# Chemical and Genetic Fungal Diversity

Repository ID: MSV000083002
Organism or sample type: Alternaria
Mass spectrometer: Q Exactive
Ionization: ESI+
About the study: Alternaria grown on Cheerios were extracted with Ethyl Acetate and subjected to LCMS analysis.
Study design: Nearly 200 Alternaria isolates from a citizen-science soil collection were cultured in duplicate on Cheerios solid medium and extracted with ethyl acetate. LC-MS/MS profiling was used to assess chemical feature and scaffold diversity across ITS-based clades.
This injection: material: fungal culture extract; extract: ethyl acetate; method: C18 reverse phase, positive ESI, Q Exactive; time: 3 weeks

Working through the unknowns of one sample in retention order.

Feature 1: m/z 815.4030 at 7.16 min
69.0336/4 C4H5O+,69.0700/11 C5H9+,71.0856/12 C5H11+,81.0336/4 C5H5O+,85.0284/2 C4H5O2+,97.0285/16 C5H5O2+,97.0648/5 C6H9O+,99.0441/3 C5H7O2+,99.0805/17 C6H11O+,109.0285/5 C6H5O2+,115.0753/3 C6H11O2+,127.0390/12 C6H7O3+,145.0495/4 C6H9O4+,184.0734/5 C9H12O4+•,243.1224/2 C12H19O5+,325.1255/3 C14H22NaO7+,415.1936/3 C18H32NaO9+,441.2096/4 C20H34NaO9+,683.3227/7,699.3179/5 C32H52NaO15+ (loss of C6H12O2),755.3804/6 C36H60NaO15+ (loss of C2H4O2),815.4013/100 precursor
Best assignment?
C38H64NaO17+; most likely C38H64O17 as [M+Na]+. No structure assigned. Another ion of the same compound would help confirm this.

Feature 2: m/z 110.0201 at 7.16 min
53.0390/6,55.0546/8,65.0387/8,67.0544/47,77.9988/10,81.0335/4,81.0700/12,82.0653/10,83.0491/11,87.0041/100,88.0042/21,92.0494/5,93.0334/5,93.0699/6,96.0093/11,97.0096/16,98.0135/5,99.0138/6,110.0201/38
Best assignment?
Likely magnesium adduct ion: MgC2H4N3O+. This scan alone may not settle the call.

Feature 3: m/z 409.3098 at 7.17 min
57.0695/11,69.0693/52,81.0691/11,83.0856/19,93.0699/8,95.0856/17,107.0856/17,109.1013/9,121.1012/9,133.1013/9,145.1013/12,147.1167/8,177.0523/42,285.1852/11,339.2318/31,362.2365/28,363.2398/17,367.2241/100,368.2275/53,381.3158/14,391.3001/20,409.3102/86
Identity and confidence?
Best ion formula, uncertain: C28H41O2+.

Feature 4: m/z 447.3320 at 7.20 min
57.0339/9 C3H5O+,67.0544/9 C5H7+,69.0336/100 C4H5O+,69.0700/13 C5H9+,81.0700/16 C6H9+,83.0492/32 C5H7O+,83.0856/14 C6H11+,85.0285/17 C4H5O2+,87.0441/11 C4H7O2+,95.0856/19 C7H11+,99.0441/24 C5H7O2+,109.1013/10 C8H13+,111.0442/30 C6H7O2+,121.1013/16,129.0547/93 C6H9O3+,135.1169/13 C10H15+,147.0652/40 C6H11O4+,165.0759/27 C6H13O5+,265.2528/14 C18H33O+ (loss of C6H14O6),287.2004/16,392.0664/25,411.3113/36 C24H43O5+ (loss of 2 H2O)
What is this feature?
C24H47O7+; most likely C24H46O7 as [M+H]+. No structure assigned. Likely class: Fatty Acyls.

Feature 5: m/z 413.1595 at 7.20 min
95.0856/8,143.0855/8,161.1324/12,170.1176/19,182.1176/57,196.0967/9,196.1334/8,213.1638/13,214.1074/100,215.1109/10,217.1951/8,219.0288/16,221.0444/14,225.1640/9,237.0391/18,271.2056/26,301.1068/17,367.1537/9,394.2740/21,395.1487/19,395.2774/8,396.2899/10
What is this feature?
The ion is C23H25O7+. This scan alone may not settle the call. Some main peaks are unassigned, so the spectrum may be mixed.

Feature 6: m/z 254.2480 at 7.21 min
57.0702/19 C4H9+ (loss of C12H23NO),69.0700/27 C5H9+ (loss of C11H23NO),71.0856/12 C5H11+ (loss of C11H21NO),81.0699/17 C6H9+ (loss of C10H23NO),83.0855/40 C6H11+ (loss of C10H21NO),95.0856/17 C7H11+ (loss of C9H21NO),97.0649/10 C6H9O+ (loss of C10H23N),97.1012/31 C7H13+ (loss of C9H19NO),100.0758/13 C5H10NO+ (loss of C11H22),107.0855/9 C8H11+ (loss of C8H21NO),109.1012/14 C8H13+ (loss of C8H19NO),111.0805/10 C7H11O+ (loss of C9H21N),111.1169/12 C8H15+ (loss of C8H17NO),114.0914/13 C6H12NO+ (loss of C10H20),121.1012/15,123.1169/9 C9H15+ (loss of C7H17NO),128.1070/10 C7H14NO+ (loss of C9H18),135.1169/18 C10H15+ (loss of C6H17NO),149.1326/14,219.2108/35 C16H27+ (loss of H2O + NH3),237.2213/26 C16H29O+ (loss of NH3),254.2480/100 precursor
What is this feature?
C16H32NO+; most likely C16H31NO as [M+H]+. No structure assigned. Likely class: Fatty Acyls.

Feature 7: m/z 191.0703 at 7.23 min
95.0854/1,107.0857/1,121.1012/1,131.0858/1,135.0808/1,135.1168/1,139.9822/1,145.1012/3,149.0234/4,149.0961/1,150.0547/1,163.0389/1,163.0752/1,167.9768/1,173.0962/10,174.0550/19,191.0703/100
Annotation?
The ion is C11H11O3+. Possibly formed in the source.

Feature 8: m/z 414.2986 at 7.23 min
71.0857/9 C5H11+,89.0597/9,119.0856/19 C9H11+,121.0648/11 C8H9O+,161.1324/10 C12H17+,165.0912/8 C10H13O2+,170.1176/36 C9H16NO2+,182.1176/19 C10H16NO2+,183.1210/10,187.1483/10 C14H19+,196.0966/9 C10H14NO3+,196.1335/12 C11H18NO2+,201.1641/10 C15H21+,214.1074/100,215.1109/20,219.2110/10 C16H27+ (loss of C10H13NO3),227.1794/9 C17H23+ (loss of C9H17NO3),271.1545/18,271.2053/20 C19H27O+ (loss of C7H13NO2),396.2893/42 C26H38NO2+ (loss of H2O),397.2929/10,414.2998/65 precursor
Which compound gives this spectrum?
C26H40NO3+; most likely C26H39NO3 as [M+H]+. No structure assigned.
Ranked candidates for C26H39NO3 [M+H]+: 0.28 CC=C(C)C1C=CC2CC(C)CC(C)C2C1C(O)=C1C(=O)C(C(C)CC)N(C)C1=O | 0.17 Trichobotrysin E, CC=C(C)C1C(C)=CC2CCCC(C)C2C1C(O)=C1C(=O)C(C(C)CC)N(C)C1=O | 0.55 something else

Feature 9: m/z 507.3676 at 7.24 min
69.0699/25 C5H9+,81.0699/29 C6H9+,93.0700/20 C7H9+,95.0855/31 C7H11+,107.0856/38 C8H11+,109.1013/42 C8H13+,119.0856/22 C9H11+,121.1013/35,125.0961/100 C8H13O+,127.1118/31 C8H15O+,135.1169/37 C10H15+,147.1171/22 C11H15+,149.0962/26 C10H13O+,153.0910/23 C9H13O2+,159.1167/25 C12H15+,163.1118/22 C11H15O+,181.1223/45 C11H17O2+,417.2064/22,453.3363/35 C30H45O3+ (loss of 3 H2O),467.3127/48,471.3465/28 C30H47O4+ (loss of 2 H2O),489.2645/22
What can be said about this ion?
C30H51O6+; most likely C30H50O6 as [M+H]+. No structure assigned.

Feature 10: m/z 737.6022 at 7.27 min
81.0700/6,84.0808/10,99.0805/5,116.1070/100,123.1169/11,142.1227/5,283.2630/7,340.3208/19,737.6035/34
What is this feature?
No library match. Candidate ion formulas, none certain: C43H81N2O7+ 0.14. Small ions: 142.1227 C8H16NO+, 123.1169 C9H15+, 116.1070 C6H14NO+, 84.0808 C5H10N+, 81.0700 C6H9+.

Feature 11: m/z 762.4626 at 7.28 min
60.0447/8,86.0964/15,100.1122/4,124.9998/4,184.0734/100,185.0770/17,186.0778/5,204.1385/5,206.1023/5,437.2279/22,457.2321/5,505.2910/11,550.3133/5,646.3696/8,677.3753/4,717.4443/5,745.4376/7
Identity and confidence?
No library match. No confident formula. Small ions: 86.0964 C5H12N+, 60.0447 C2H6NO+.

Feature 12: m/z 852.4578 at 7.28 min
69.0700/20 C5H9+,71.0856/43 C5H11+,81.0335/8 C5H5O+,97.0285/26 C5H5O2+,97.0648/9 C6H9O+,99.0804/100 C6H11O+,109.0285/20 C6H5O2+,115.0754/72 C6H11O2+,127.0390/41 C6H7O3+,169.0495/5 C8H9O4+,187.0602/16 C8H11O5+,243.1227/12 C12H19O5+,285.1332/31 C14H21O6+,303.1436/11 C14H23O7+
Identity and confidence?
Best ion formula, uncertain: C40H70NO18+. Another ion of the same compound would help confirm this.

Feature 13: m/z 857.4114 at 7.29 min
69.0336/2 C4H5O+,69.0700/15 C5H9+,71.0856/19 C5H11+,73.0648/2 C4H9O+,81.0336/5 C5H5O+,97.0285/7 C5H5O2+,97.0649/4 C6H9O+,99.0805/23 C6H11O+,109.0285/7 C6H5O2+,115.0754/14 C6H11O2+,127.0390/11 C6H7O3+,187.0599/2 C8H11O5+,283.0197/2,441.2090/2 C20H34NaO9+,457.2090/2,567.2401/2 C26H40NaO12+,681.3069/2,725.3340/4 C34H54NaO15+ (loss of C6H12O3),741.3305/5 C34H54NaO16+ (loss of C6H12O2),797.3913/9 C38H62NaO16+ (loss of C2H4O2),798.3949/2,857.4124/100 precursor
Best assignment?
Best ion formula, uncertain: C40H66NaO18+. Another ion of the same compound would help confirm this.

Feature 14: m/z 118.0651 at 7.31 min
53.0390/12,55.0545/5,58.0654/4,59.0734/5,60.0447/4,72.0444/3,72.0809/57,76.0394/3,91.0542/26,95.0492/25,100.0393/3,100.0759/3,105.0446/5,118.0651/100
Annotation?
Best ion formula, uncertain: C8H8N+.

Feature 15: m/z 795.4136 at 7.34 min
71.0856/3 C5H11+,99.0806/6 C6H11O+,109.0285/3 C6H5O2+,177.0881/3 C9H14NaO2+,296.0890/3 C14H16O7+•,382.1624/4 C19H26O8+•,476.2522/17,477.2560/3,509.2368/2,522.2580/5,527.2485/3 C26H39O11+,547.2914/2 C30H43O9+,562.3246/11,591.2773/6 C29H44NaO11+,609.2879/11 C29H46NaO12+ (loss of C10H18O3),610.2935/2,691.3303/4 C34H52NaO13+ (loss of C5H12O2),695.3608/5 C34H56NaO13+ (loss of C5H8O2),709.3405/7 C34H54NaO14+ (loss of C5H10O),777.4036/28 C39H62NaO14+ (loss of H2O),778.4063/7,795.4140/100 precursor
Which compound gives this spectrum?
Best ion formula, uncertain: C39H64NaO15+.
